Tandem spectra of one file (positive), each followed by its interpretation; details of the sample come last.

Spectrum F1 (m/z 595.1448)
LARGE	303.049 [C15H11O7+] / 131.048 [C9H7O+]
MEDIUM	304.053 / 132.051
SMALL	305.056 / 293.100 [C15H17O6+] / 103.053 [C8H7+]
-> Tentatively O=C(C=Cc1ccccc1)OCC1OC(Oc2c(-c3ccc(O)c(O)c3)oc3cc(O)cc(O)c3c2=O)C(O)C(O)C1O or a related isomer (C30H26O13, [M+H]+). Class: Flavonoids. Estimated probability 0.68. tR 5.0 min.
Chance of each structure for C30H26O13 [M+H]+: O=C(C=Cc1ccccc1)OCC1OC(Oc2c(-c3ccc(O)c(O)c3)oc3cc(O)cc(O)c3c2=O)C(O)C(O)C1O: 0.68 | none of these: 0.32

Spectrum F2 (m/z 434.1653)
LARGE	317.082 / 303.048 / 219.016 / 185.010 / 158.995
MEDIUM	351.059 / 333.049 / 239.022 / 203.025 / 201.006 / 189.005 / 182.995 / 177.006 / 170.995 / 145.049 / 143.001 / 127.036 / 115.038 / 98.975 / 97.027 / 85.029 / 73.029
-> Fragments with one fitting formula: 85.029 C4H5O2+, 73.029 C3H5O2+. tR 3.0 min.

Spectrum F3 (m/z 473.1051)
LARGE	323.051
MEDIUM	455.090 [C21H20NaO10+] / 341.060 [C16H14NaO7+] / 324.056
SMALL	473.102 [C21H22NaO11+ (precursor)] / 470.172 / 456.095 / 325.055 / 301.066 / 154.023
-> Best ion formula, uncertain: C21H22NaO11+. A better scan would help confirm this. Estimated probability 0.81. tR 3.4 min.

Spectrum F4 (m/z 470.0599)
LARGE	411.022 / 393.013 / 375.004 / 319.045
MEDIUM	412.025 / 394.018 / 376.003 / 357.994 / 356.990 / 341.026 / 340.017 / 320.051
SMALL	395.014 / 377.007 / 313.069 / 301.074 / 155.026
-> Not annotated. tR 3.7 min.

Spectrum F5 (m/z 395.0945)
LARGE	395.095 [C16H20NaO10+ (precursor)]
MEDIUM	219.061 [C10H12NaO4+] / 105.031
SMALL	323.046 / 307.036 / 272.051 / 261.068 / 253.037 / 240.087 / 220.065 / 216.088 / 215.035 / 199.019 [C6H8NaO6+] / 197.012 / 179.071 [C10H11O3+] / 160.990 [CH5O9+] / 157.008 [C4H6NaO5+] / 150.975 / 131.002
-> [M+Na]+ of C16H20O10; probably O=C(OCC(O)COC1OC(C(=O)O)C(O)C(O)C1O)c1ccccc1 or a near isomer. Estimated probability 0.74. tR 3.3 min.
Chance of each structure for C16H20O10 [M+Na]+: O=C(OCC(O)COC1OC(C(=O)O)C(O)C(O)C1O)c1ccccc1: 0.39 | O=C(OCC(CO)OC1OC(C(=O)O)C(O)C(O)C1O)c1ccccc1 (in silico): 0.05 | none of these: 0.56

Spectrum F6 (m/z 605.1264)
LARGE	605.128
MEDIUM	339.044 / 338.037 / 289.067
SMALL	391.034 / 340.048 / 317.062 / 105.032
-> Likely formula C29H26O13 ([M+Na]+, ion C29H26NaO13+). Estimated probability 0.72. tR 4.9 min.

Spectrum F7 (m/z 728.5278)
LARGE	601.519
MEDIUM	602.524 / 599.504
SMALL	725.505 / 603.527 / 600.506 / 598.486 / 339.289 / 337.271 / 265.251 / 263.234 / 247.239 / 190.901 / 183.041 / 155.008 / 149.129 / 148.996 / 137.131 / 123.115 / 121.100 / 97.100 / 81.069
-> Candidate ion formulas, none certain: C40H74NO10+ (score 0.22, explains 93%). tR 10.5 min.

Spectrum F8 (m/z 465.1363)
LARGE	301.069 [C16H13O6+]
MEDIUM	317.083 [C13H17O9+] / 302.073 / 151.038 [C8H7O3+]
SMALL	465.136 [C22H25O11+ (precursor)] / 393.016 / 375.001 / 331.080 [C17H15O7+] / 319.045 / 318.087 / 303.081 / 303.045 [C15H11O7+] / 286.044 / 171.026
-> Best ion formula, uncertain: C22H25O11+. Estimated probability 0.63. tR 3.7 min.

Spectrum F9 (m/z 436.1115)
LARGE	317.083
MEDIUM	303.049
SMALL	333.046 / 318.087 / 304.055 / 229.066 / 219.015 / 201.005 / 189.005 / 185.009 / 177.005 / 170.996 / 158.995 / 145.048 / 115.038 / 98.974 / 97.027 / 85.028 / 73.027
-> No confident match or formula. tR 3.0 min.

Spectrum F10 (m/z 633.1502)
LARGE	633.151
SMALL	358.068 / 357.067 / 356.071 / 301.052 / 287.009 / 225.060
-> Reads as siloxane background ion. A better scan would help confirm this. Estimated probability 0.93. tR 9.5 min.

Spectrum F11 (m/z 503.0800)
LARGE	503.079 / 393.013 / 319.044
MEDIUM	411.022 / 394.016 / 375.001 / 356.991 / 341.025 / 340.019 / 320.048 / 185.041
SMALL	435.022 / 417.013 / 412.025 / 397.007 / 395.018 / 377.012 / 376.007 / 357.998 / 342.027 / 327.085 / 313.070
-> [M+Na]+ of C21H20O13; probably Myricetin-3-O-galactoside, O=c1c(OC2OC(CO)C(O)C(O)C2O)c(-c2cc(O)c(O)c(O)c2)oc2cc(O)cc(O)c12 or a near isomer. tR 3.6 min.

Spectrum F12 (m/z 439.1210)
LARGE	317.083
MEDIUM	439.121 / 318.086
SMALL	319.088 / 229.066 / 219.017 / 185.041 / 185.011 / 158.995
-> Tentatively O=C(OC1OC(COC2OCC(O)C(O)C2O)C(O)C(O)C1O)c1ccccc1 or a related isomer (C18H24O11, [M+Na]+). Class: Organooxygen compounds. Estimated probability 0.51. tR 2.8 min.
Chance of each structure for C18H24O11 [M+Na]+: O=C(OC1OC(COC2OCC(O)C(O)C2O)C(O)C(O)C1O)c1ccccc1: 0.31 | Paeonicluside, O=Cc1ccccc1OC1OC(COC2OCC(O)C(O)C2O)C(O)C(O)C1O: 0.05 | O=C(OC1OC(COC2OCC(O)(CO)C2O)C(O)C(O)C1O)c1ccccc1 (in silico): 0.04 | none of these: 0.60

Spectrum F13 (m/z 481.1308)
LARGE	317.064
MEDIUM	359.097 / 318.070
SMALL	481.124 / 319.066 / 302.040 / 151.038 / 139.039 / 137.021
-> Best ion formula, uncertain: C20H26NaO12+. A better scan would help confirm this. tR 3.1 min.

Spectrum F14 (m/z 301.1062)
LARGE	179.068 [C10H11O3+] / 105.032 [C7H5O+]
MEDIUM	197.010 / 179.000 / 123.042 [C7H7O2+]
SMALL	215.022 / 180.075 / 168.981 / 160.991 / 150.969 / 112.990 / 106.035 / 79.052
-> Likely formula C17H16O5 ([M+H]+, ion C17H17O5+). Estimated probability 0.75. tR 5.0 min.

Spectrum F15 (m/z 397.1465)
LARGE	397.147 [C17H26NaO9+ (precursor)]
MEDIUM	235.091 [C11H16NaO4+] / 234.084
SMALL	367.130 [C16H24NaO8+] / 366.125 / 219.060 [C10H12NaO4+] / 201.002 [C7H5O7+] / 185.041
-> Tentatively Dihydrosyringin, COc1cc(CCCO)cc(OC)c1OC1OC(CO)C(O)C(O)C1O or a related isomer (C17H26O9, [M+Na]+). Class: Organooxygen compounds. Estimated probability 0.54. tR 2.9 min.
Chance of each structure for C17H26O9 [M+Na]+: Dihydrosyringin, COc1cc(CCCO)cc(OC)c1OC1OC(CO)C(O)C(O)C1O: 0.54 | none of these: 0.46

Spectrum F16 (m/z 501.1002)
LARGE	501.100 [C22H22NaO12+ (precursor)]
MEDIUM	391.032 / 373.023 / 339.045 [C16H12NaO7+] / 338.038 / 317.065 [C16H13O7+] / 185.041
SMALL	439.056 [C20H16NaO10+] / 421.047 / 410.041 / 409.046 [C19H14NaO9+] / 392.035 / 374.028 / 357.060 / 356.025 / 355.010 / 347.073 / 340.048 / 319.070 / 318.068 / 127.037
-> [M+Na]+ of C22H22O12; probably Isorhamnetin-3-O-glucoside, COc1cc(-c2oc3cc(O)cc(O)c3c(=O)c2OC2OC(CO)C(O)C(O)C2O)ccc1O or a near isomer. Class: Flavonoids. Estimated probability 0.89. tR 4.0 min.
Chance of each structure for C22H22O12 [M+Na]+: Rhamnetin 3-galactoside, COc1cc(O)c2c(=O)c(OC3OC(CO)C(O)C(O)C3O)c(-c3ccc(O)c(O)c3)oc2c1: 0.22 | Isorhamnetin-3-O-glucoside, COc1cc(-c2oc3cc(O)cc(O)c3c(=O)c2OC2OC(CO)C(O)C(O)C2O)ccc1O: 0.20 | none of these: 0.58

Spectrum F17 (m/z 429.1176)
LARGE	163.038 [C9H7O3+] / 105.033 [C7H5O+]
MEDIUM	249.075 [C13H13O5+] / 145.028 [C9H5O2+] / 135.042 [C8H7O2+] / 109.028 [C6H5O2+] / 97.027 [C5H5O2+]
SMALL	301.065 / 271.131 / 267.086 [C13H15O6+] / 250.080 / 229.106 / 164.040 / 127.038 [C6H7O3+] / 123.044 [C7H7O2+] / 117.032 [C8H5O+] / 106.036 / 99.043 / 81.033 [C5H5O+]
-> Best ion formula, uncertain: C22H21O9+. Estimated probability 0.54. tR 4.4 min.

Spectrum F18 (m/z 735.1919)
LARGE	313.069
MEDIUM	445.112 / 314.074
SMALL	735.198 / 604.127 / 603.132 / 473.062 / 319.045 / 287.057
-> Candidate ion formulas, none certain: C30H39O21+ (score 0.23, explains 100%). tR 3.7 min.

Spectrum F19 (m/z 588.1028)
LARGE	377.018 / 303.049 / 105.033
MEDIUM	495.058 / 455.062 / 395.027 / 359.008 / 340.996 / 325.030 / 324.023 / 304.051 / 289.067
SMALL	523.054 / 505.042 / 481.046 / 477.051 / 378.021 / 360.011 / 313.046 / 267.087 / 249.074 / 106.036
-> Candidate ion formulas, none certain: C18H27N3O17P+ (score 0.10, explains 100%). tR 4.7 min.

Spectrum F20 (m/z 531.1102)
LARGE	531.109 [C23H24NaO13+ (precursor)]
MEDIUM	439.053 / 421.043 / 403.034 / 369.057 / 368.050 / 347.075 [C17H15O8+] / 185.040 [C6H10NaO5+]
SMALL	499.075 / 463.044 [C18H16NaO13+] / 441.066 [C18H17O13+] / 440.058 / 425.041 [C19H14NaO10+] / 423.045 / 422.050 / 404.033 / 386.030 / 385.023 / 370.056 / 348.079 / 186.041
-> [M+Na]+ of C23H24O13; probably Syringetin-3-O-glucoside, COc1cc(-c2oc3cc(O)cc(O)c3c(=O)c2OC2OC(CO)C(O)C(O)C2O)cc(OC)c1O or a near isomer. Class: Flavonoids. Estimated probability 0.79. tR 4.1 min.

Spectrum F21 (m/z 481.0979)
LARGE	151.037 [C8H7O3+]
MEDIUM	319.080 [C16H15O7+] / 152.041
SMALL	320.085 / 319.046 / 301.070 [C16H13O6+] / 195.027 / 193.047 [C10H9O4+] / 177.017 / 139.037 [C7H7O3+]
-> Tentatively Myricetin-3-O-galactoside, O=c1c(OC2OC(CO)C(O)C(O)C2O)c(-c2cc(O)c(O)c(O)c2)oc2cc(O)cc(O)c12 or a related isomer (C21H20O13, [M+H]+). Class: Flavonoids. Another ion of the same compound would help confirm this. Estimated probability 0.68. tR 3.5 min.

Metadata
Source given for the study: food metagenome
Mass spectrometer: maXis
Study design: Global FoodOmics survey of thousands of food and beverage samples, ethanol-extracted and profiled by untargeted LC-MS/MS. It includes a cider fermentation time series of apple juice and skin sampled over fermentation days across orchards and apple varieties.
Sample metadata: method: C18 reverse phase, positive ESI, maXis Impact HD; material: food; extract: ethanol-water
Study: GFOP - Food - Plate1-26;28
